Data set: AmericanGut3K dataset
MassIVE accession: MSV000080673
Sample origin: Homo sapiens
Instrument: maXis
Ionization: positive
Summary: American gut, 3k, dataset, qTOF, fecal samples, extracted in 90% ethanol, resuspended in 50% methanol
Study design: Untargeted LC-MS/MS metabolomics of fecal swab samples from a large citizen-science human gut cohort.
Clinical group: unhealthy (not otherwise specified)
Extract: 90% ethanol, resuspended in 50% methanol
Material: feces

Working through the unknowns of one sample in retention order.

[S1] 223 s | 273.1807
84.0429:12[C4H6NO+] 85.0447:6 101.0735:4 127.1121:20 129.0678:23 130.0488:100[C5H8NO3+] 130.0907:7 132.0538:9 144.1347:10 147.0759:27[C5H11N2O3+] 150.9790:4 153.0253:5 154.0638:7 154.9830:4 159.0893:5 172.0053:11 179.0828:7 179.1798:8 181.0637:4 181.1210:5[C11H17O2+] 182.1722:7 183.1517:4 185.1066:5[C12H13N2+] 190.1034:6 220.8740:5 221.1530:6 225.0742:6 226.0696:9 227.0604:15 255.0543:3 255.1460:5 256.1523:9[C13H22NO4+] 262.9898:6 273.1799:21[C13H25N2O4+ (precursor)]
-> [M+H]+ of C13H24N2O4; probably N-octanoylglutamine, CCCCCCCC(=O)NC(CCC(N)=O)C(=O)O or a near isomer. Likely class: Carboxylic acids and derivatives.
Chance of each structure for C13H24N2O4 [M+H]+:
  N-octanoylglutamine, CCCCCCCC(=O)NC(CCC(N)=O)C(=O)O, p=0.37
  CC(CC(=O)NC(CCC(N)=O)C(=O)O)C(C)(C)C, p=0.04
  CCC(C)CCCC(=O)NC(CCC(N)=O)C(=O)O (in silico), p=0.03
  other, p=0.56

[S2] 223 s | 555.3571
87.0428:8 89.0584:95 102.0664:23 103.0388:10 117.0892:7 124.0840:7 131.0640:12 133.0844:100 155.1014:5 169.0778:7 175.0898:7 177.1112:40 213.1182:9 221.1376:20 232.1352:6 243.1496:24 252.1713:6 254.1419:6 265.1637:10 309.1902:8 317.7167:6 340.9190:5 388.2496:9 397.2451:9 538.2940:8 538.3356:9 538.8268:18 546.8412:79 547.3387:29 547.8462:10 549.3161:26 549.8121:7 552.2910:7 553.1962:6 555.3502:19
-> Low-mass fragments fit 103.0388 C4H7O3+, 87.0428 C4H7O2+. No formula scored well. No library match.

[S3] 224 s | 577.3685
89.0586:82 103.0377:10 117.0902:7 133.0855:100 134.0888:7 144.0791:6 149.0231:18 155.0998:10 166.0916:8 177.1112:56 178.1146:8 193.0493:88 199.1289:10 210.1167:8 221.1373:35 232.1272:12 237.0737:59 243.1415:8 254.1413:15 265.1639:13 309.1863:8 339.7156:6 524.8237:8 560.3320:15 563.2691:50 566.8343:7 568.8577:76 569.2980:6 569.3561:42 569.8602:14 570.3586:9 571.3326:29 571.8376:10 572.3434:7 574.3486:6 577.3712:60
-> Low-mass fragments fit 133.0855 C6H13O3+, 117.0902 C6H13O2+, 103.0377 C4H7O3+, 89.0586 C4H9O2+. Possible markers: 133.0855 (polyethylene glycol unit), 89.0586 (polyethylene glycol unit). No formula scored well. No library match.

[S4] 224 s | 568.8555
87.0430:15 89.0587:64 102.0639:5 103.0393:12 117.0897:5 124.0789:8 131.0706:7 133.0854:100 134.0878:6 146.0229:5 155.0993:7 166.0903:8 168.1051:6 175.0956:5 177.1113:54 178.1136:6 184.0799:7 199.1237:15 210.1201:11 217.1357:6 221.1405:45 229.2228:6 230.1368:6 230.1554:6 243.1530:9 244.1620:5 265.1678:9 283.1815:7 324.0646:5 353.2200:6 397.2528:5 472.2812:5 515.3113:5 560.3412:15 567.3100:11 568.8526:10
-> Low-mass fragments fit 133.0854 C6H13O3+, 89.0587 C4H9O2+, 87.0430 C4H7O2+. Possible markers: 133.0854 (polyethylene glycol unit), 89.0587 (polyethylene glycol unit). No formula scored well. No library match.

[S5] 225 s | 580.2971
80.0534:13 87.0434:19[C4H7O2+] 89.0586:84[C4H9O2+] 102.0657:7 124.0785:6 131.0692:11[C6H11O3+] 133.0845:69[C6H13O3+] 149.0220:18[C8H5O3+] 155.0992:9 166.0886:8 168.1094:5 175.0960:7[C8H15O4+] 177.1115:43[C8H17O4+] 193.0492:100[C10H9O4+] 194.0541:11 221.1377:25[C10H21O5+] 229.2290:8 232.1238:10 237.0737:38[C12H13O5+] 243.1514:12 254.1440:6 265.1668:9 309.1899:7[C14H29O7+] 325.1281:10 563.2674:27[C26H43O13+] 568.2578:6 568.8551:29 569.3525:23 569.8536:12 570.3543:7 571.3371:6 571.8320:7 572.3392:10 577.3652:7 577.8606:11 580.2938:39[C26H46NO13+ (precursor)]
-> Ion formula probably C26H46NO13+.
Chance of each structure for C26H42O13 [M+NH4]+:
  O=C(O)c1ccccc1C(=O)OCCOCCOCCOCCOCCOCCOCCOCCOCCO (in silico), p=0.17
  other, p=0.83

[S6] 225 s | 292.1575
75.0272:6 84.0780:3 86.0962:6[C5H12N+] 120.0881:3 121.0641:3 127.0549:3 127.1379:4 132.1012:4[C6H14NO2+] 137.0598:6[C8H9O2+] 148.0386:6 149.0260:7[C5H9O3S+] 149.0490:3 150.0277:6 150.0679:4 151.0759:7 157.1234:3 165.0922:4 166.0524:82[C5H12NO3S+] 177.0858:5 182.1550:15 188.1004:4 204.0983:4 217.1269:3 226.1153:3 228.1574:100[C12H22NO3+] 229.1647:9 231.1975:4 232.0399:3 246.1381:3 248.1518:8 250.1468:3 259.1503:4 260.1654:7 290.1385:3 290.2726:3 292.1579:30[C13H26NO4S+ (precursor)]
-> Ion formula probably C13H26NO4S+. Likely class: Carboxylic acids and derivatives.
Chance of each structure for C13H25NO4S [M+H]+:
  CCCCCCCC(=O)NC(CCS(C)=O)C(=O)O (in silico), p=0.12
  other, p=0.88

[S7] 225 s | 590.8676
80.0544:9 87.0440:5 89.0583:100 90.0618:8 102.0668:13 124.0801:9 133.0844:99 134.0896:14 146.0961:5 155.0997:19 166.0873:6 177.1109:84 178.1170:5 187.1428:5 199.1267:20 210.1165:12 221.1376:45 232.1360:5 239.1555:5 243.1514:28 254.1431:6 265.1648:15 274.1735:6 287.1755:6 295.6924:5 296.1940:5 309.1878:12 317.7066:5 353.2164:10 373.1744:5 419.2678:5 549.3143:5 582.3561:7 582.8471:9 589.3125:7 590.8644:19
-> Low-mass fragments fit 146.0961 C10H12N+, 87.0440 C4H7O2+. No formula scored well. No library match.

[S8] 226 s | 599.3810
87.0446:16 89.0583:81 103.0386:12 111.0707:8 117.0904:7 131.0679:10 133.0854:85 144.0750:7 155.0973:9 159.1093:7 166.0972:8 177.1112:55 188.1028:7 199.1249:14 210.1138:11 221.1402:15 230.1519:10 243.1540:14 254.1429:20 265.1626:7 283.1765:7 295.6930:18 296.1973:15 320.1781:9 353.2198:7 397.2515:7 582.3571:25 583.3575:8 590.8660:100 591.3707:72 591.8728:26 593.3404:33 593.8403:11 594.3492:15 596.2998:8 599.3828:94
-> Low-mass fragments fit 133.0854 C6H13O3+, 117.0904 C6H13O2+, 103.0386 C4H7O3+. Possible markers: 133.0854 (polyethylene glycol unit). No formula scored well. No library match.

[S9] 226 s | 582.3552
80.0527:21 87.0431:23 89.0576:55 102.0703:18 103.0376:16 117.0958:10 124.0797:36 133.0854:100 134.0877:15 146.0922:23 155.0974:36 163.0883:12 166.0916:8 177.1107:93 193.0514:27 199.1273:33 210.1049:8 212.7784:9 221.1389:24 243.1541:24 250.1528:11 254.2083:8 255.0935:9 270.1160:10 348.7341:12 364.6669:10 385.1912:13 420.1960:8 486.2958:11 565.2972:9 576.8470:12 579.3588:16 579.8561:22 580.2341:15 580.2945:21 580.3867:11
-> Low-mass fragments fit 133.0854 C6H13O3+, 103.0376 C4H7O3+, 87.0431 C4H7O2+. Possible markers: 133.0854 (polyethylene glycol unit). No formula scored well. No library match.

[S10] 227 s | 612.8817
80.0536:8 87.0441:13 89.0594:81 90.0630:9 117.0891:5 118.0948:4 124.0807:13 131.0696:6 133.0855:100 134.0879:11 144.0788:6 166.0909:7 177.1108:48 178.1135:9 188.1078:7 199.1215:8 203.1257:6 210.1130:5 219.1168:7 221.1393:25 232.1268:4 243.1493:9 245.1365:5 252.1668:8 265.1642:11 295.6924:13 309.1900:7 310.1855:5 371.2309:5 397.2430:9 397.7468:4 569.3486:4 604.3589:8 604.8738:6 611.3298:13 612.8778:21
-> Low-mass fragments fit 133.0855 C6H13O3+, 131.0696 C6H11O3+, 89.0594 C4H9O2+, 87.0441 C4H7O2+. Possible markers: 133.0855 (polyethylene glycol unit), 89.0594 (polyethylene glycol unit). No formula scored well. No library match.

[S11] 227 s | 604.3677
87.0421:17 89.0592:66[C4H9O2+] 102.0671:9 103.0380:6[C4H7O3+] 117.0914:12 124.0825:5 133.0852:100[C6H13O3+] 134.0907:9 146.0930:5 149.0255:13 155.0997:10 175.0966:6 177.1113:38[C8H17O4+] 179.1183:5 190.1240:5 193.0502:19[C13H7NO+•] 199.1265:24 221.1395:32[C13H19NO2+•] 222.1405:5 237.0747:8[C12H13O5+] 243.1529:27 265.1663:13[C15H23NO3+•] 266.1687:5 288.1776:4[C14H26NO5+] 309.1885:6[C14H29O7+] 397.2466:6 443.2710:4 517.2195:4 589.3437:4 593.3475:7 593.8481:6 594.3555:8 598.3613:5 601.3300:5 601.8516:17 602.3502:8
-> Ion formula probably C30H54NO11+. This scan alone may not settle the call.

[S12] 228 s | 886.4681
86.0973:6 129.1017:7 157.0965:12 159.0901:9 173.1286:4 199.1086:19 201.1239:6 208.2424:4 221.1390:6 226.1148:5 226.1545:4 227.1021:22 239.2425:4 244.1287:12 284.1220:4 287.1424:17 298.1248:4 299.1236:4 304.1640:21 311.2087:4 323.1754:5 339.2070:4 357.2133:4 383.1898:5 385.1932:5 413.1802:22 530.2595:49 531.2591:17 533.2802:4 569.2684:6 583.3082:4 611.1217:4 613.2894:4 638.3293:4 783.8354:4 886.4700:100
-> Low-mass fragments fit 159.0901 C10H11N2+, 157.0965 C7H13N2O2+, 129.1017 C6H13N2O+. Possible markers: 159.0901 (tryptophan immonium). No formula scored well. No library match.

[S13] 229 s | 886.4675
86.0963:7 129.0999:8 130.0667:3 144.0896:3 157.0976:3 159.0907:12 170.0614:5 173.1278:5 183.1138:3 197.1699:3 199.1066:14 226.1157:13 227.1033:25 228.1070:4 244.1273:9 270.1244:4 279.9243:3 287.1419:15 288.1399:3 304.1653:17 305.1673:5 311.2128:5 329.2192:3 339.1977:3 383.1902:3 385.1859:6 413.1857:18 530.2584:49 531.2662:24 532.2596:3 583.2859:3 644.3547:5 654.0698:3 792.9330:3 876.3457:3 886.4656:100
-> Low-mass fragments fit 173.1278 C8H17N2O2+, 159.0907 C10H11N2+, 86.0963 C5H12N+. Possible markers: 159.0907 (tryptophan immonium). No formula scored well. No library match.

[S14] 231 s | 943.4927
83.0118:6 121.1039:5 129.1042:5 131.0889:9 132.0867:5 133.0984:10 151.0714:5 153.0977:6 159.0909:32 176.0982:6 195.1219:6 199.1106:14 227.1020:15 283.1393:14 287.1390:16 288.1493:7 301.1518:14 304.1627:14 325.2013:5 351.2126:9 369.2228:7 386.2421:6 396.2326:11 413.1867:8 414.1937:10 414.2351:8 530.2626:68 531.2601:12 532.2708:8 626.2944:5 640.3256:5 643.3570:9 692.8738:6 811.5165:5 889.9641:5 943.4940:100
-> Low-mass fragments fit 159.0909 C10H11N2+, 83.0118 C4H3O2+. Possible markers: 159.0909 (tryptophan immonium). No formula scored well. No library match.

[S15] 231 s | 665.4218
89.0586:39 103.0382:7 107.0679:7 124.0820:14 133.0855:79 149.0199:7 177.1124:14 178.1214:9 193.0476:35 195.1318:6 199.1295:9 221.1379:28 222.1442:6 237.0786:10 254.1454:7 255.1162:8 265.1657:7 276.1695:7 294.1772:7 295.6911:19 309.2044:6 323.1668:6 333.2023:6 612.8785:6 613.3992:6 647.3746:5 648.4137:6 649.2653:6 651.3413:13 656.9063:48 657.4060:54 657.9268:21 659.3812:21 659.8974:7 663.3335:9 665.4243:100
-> Low-mass fragments fit 133.0855 C6H13O3+, 103.0382 C4H7O3+, 89.0586 C4H9O2+. Possible markers: 133.0855 (polyethylene glycol unit), 89.0586 (polyethylene glycol unit). No formula scored well. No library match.
